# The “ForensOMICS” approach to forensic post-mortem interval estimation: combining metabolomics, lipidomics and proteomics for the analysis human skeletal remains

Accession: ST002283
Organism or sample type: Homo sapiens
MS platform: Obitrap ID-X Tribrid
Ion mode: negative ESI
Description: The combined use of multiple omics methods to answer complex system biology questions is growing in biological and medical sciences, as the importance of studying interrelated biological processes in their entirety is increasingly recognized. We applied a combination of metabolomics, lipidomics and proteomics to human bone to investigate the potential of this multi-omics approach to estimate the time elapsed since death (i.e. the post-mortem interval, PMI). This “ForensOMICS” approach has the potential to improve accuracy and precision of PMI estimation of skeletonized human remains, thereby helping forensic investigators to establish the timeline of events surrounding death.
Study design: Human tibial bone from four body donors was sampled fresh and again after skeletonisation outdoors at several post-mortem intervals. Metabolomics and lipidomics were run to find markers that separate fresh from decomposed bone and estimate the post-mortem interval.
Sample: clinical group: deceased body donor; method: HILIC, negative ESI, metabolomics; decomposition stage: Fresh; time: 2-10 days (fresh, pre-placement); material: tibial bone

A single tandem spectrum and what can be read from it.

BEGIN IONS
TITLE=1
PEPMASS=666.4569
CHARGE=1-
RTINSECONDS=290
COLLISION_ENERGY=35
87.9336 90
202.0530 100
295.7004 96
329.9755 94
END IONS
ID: Best ion formula, uncertain: C35H63F3NO7-. Another ion of the same compound would help confirm this.
